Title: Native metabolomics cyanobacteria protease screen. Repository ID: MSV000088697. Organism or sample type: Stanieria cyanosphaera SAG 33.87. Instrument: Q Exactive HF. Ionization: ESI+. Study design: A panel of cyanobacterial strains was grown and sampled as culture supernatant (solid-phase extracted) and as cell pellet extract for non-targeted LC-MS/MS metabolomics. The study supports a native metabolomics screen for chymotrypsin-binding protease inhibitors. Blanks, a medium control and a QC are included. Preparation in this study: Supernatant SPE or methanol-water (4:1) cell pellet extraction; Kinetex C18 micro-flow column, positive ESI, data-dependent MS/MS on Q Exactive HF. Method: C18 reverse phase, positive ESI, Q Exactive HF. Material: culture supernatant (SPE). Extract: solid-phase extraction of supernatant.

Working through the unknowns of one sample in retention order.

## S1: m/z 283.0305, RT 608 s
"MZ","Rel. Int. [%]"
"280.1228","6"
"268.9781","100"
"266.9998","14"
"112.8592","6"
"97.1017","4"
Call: Reads as inorganic or metal-containing ion. Confidence 0.65.

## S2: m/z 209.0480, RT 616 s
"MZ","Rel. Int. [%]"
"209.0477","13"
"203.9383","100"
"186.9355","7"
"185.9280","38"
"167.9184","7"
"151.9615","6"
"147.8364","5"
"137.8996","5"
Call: Reads as inorganic or metal-containing ion. A better scan would help confirm this. Confidence 0.78.

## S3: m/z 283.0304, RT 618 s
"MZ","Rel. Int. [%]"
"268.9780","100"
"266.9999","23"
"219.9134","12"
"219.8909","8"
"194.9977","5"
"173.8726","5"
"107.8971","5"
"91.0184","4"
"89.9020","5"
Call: Reads as inorganic or metal-containing ion. Confidence 0.65.

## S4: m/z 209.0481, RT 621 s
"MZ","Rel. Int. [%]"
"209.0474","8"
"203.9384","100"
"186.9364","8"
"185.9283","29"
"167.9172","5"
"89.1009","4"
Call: Reads as inorganic or metal-containing ion. A better scan would help confirm this. Confidence 0.78.

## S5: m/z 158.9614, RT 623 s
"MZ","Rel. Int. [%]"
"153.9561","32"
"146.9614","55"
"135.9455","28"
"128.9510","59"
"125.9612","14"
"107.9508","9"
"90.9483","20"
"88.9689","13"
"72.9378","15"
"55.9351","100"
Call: Reads as inorganic or metal-containing ion. Confidence 0.80.

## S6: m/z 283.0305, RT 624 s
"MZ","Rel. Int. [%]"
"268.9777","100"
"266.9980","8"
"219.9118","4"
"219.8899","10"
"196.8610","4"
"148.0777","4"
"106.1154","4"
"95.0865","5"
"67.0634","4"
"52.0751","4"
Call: Reads as inorganic or metal-containing ion. A better scan would help confirm this. Confidence 0.78.

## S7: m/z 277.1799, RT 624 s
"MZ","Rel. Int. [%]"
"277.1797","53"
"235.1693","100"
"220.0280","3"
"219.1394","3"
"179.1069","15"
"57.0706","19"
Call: [M+H]+ of C17H24O3; a weak lead is (2,6-ditert-butyl-4-formylphenyl) acetate, CC(=O)Oc1c(C(C)(C)C)cc(C=O)cc1C(C)(C)C or something close to it. Confidence 0.51.
Ranked candidates for C17H24O3 [M+H]+: (2,6-ditert-butyl-4-formylphenyl) acetate, CC(=O)Oc1c(C(C)(C)C)cc(C=O)cc1C(C)(C)C: 0.21; (2,4-ditert-butyl-6-formylphenyl) acetate, CC(=O)Oc1c(C=O)cc(C(C)(C)C)cc1C(C)(C)C: 0.05; (3,6-ditert-butyl-2-formylphenyl) acetate, CC(=O)Oc1c(C(C)(C)C)ccc(C(C)(C)C)c1C=O: 0.03; CC(=O)OC=C1C=C(C(C)(C)C)C(=O)C(C(C)(C)C)=C1: 0.03; other: 0.68
Peak formulas, by exact mass: 57.0706 C4H9+; 179.1069 C11H15O2+ (loss of C6H10O); 235.1693 C15H23O2+ (loss of C2H2O); 277.1797 C17H25O3+ (precursor)

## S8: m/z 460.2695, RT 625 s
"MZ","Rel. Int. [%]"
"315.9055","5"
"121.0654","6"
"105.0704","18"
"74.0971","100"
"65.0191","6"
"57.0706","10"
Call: Formula candidates: C26H38NO6+ (68% of fragment height). Assuming C26H38NO6+: fragment formulas: 121.0654 C8H9O+, 105.0704 C8H9+, 74.0971 C4H12N+, 57.0706 C4H9+. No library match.

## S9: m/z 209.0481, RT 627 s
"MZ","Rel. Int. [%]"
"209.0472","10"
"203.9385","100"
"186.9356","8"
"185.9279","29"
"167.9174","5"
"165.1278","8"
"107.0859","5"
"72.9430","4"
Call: Reads as inorganic or metal-containing ion. A better scan would help confirm this. Confidence 0.78.

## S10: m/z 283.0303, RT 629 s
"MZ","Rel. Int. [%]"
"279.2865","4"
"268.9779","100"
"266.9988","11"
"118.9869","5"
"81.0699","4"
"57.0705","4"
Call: Reads as inorganic or metal-containing ion. A better scan would help confirm this. Confidence 0.78.

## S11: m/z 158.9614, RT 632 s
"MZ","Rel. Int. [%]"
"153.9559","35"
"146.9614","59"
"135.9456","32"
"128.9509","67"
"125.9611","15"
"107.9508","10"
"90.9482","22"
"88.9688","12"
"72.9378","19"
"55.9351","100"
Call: Reads as inorganic or metal-containing ion. Confidence 0.80.

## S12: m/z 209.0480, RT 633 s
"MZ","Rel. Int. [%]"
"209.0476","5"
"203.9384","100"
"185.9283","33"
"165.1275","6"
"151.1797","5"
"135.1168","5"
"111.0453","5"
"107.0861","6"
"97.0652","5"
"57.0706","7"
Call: Reads as inorganic or metal-containing ion. Confidence 0.80.

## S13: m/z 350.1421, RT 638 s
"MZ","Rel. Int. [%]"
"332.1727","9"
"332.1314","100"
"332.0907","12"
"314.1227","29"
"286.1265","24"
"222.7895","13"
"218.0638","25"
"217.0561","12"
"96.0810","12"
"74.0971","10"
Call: Tentative composition C18H24NO4S+. Confidence 0.58.
Peak formulas, by exact mass: 74.0971 C4H12N+; 96.0810 C6H10N+; 217.0561 C12H11NOS+•; 218.0638 C12H12NOS+; 286.1265 C17H20NOS+ (loss of CH2O2 + H2O); 314.1227 C18H20NO2S+ (loss of 2 H2O); 332.1314 C18H22NO3S+ (loss of H2O)

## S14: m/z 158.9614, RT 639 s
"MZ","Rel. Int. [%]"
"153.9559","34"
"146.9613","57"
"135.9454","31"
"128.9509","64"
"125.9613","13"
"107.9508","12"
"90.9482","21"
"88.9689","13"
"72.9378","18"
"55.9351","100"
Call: Reads as inorganic or metal-containing ion. Confidence 0.80.

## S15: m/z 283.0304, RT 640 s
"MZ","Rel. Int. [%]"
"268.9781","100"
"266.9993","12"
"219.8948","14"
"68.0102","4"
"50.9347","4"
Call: Reads as inorganic or metal-containing ion. Confidence 0.65.

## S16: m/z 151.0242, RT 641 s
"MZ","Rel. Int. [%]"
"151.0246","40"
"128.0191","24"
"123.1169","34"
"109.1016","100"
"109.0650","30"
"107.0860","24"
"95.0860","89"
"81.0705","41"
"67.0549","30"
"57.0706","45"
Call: No confident formula. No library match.

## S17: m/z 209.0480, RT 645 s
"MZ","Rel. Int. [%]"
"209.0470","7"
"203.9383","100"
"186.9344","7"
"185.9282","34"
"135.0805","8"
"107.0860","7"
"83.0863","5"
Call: Reads as inorganic or metal-containing ion. A better scan would help confirm this. Confidence 0.78.

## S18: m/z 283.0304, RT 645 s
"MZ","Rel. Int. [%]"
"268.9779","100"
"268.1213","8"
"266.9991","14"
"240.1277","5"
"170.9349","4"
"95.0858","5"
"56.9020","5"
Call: Reads as inorganic or metal-containing ion. A better scan would help confirm this. Confidence 0.78.

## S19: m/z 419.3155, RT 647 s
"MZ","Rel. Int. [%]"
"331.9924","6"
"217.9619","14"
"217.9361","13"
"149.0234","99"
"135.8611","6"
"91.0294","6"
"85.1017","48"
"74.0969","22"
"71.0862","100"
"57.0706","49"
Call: Small ions: 91.0294 C5H3N2+, 85.1017 C6H13+, 74.0969 C4H12N+, 71.0862 C5H11+. No confident formula. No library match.

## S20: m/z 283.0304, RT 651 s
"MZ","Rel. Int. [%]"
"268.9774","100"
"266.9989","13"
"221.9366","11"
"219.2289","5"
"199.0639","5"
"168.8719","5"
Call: Reads as inorganic or metal-containing ion. Confidence 0.65.

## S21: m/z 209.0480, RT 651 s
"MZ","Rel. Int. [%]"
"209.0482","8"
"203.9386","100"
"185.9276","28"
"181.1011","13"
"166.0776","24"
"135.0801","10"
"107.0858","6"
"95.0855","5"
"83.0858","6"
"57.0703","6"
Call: Reads as inorganic or metal-containing ion. A better scan would help confirm this. Confidence 0.78.

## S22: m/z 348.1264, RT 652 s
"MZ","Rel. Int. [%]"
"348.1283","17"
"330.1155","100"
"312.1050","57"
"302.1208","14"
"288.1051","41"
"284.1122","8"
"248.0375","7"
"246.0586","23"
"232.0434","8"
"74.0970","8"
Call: Tentative composition C18H22NO4S+.

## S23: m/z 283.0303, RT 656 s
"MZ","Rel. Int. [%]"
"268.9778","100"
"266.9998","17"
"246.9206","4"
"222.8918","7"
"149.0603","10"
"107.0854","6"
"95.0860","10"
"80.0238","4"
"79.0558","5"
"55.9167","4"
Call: Reads as inorganic or metal-containing ion. A better scan would help confirm this. Confidence 0.78.

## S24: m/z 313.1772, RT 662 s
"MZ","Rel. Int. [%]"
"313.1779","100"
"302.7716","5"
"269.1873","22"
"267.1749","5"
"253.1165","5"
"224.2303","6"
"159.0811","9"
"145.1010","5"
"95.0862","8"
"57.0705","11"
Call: Tentative composition C18H26NaO3+. Confidence 0.53.
Peak formulas, by exact mass: 57.0705 C4H9+; 95.0862 C7H11+; 145.1010 C11H13+; 159.0811 C11H11O+; 269.1873 C17H26NaO+ (loss of CO2); 313.1779 C18H26NaO3+ (precursor)

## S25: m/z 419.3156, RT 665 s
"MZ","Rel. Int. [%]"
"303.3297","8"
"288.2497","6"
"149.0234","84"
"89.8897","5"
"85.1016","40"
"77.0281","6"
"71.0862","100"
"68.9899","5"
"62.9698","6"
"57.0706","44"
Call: Small ions: 85.1016 C6H13+, 71.0862 C5H11+. No confident formula. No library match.

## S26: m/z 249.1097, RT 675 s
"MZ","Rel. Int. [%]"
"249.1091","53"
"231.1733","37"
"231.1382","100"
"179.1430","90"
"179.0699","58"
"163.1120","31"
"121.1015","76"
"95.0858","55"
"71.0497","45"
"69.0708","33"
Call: Small ions: 163.1120 C11H15O+, 121.1015 C9H13+, 95.0858 C7H11+, 71.0497 C4H7O+. No confident formula. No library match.

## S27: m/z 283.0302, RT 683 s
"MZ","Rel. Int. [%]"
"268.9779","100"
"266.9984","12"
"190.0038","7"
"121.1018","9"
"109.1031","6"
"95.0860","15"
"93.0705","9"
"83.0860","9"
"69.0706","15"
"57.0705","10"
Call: Small ions: 57.0705 C4H9+. No confident formula. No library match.

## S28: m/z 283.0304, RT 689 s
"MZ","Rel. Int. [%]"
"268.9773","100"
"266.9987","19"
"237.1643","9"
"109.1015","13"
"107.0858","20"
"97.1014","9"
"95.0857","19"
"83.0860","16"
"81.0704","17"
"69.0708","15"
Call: Small ions: 81.0704 C6H9+. No confident formula. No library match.

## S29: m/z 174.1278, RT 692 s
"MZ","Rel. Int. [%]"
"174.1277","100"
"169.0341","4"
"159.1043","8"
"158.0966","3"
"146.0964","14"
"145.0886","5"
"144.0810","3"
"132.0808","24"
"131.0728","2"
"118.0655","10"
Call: Likely 2,2,4-Trimethyl-1,2-dihydroquinoline, CC1=CC(C)(C)Nc2ccccc21 (C12H15N, [M+H]+). Class: Quinolines and derivatives. Confidence 0.85.
Ranked candidates for C12H15N [M+H]+: 2,2,4-Trimethyl-1,2-dihydroquinoline, CC1=CC(C)(C)Nc2ccccc21: 0.85; other: 0.15
Peak formulas, by exact mass: 118.0655 C8H8N+ (loss of C4H8); 131.0728 C9H9N+•; 132.0808 C9H10N+ (loss of C3H6); 144.0810 C10H10N+ (loss of C2H6); 145.0886 C10H11N+•; 146.0964 C10H12N+ (loss of C2H4); 158.0966 C11H12N+ (loss of CH4); 159.1043 C11H13N+•; 174.1277 C12H16N+ (precursor)

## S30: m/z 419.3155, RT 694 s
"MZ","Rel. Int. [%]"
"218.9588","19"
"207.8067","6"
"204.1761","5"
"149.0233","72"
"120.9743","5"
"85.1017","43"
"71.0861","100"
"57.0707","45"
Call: Small ions: 149.0233 C8H5O3+, 85.1017 C6H13+, 71.0861 C5H11+. No confident formula. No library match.
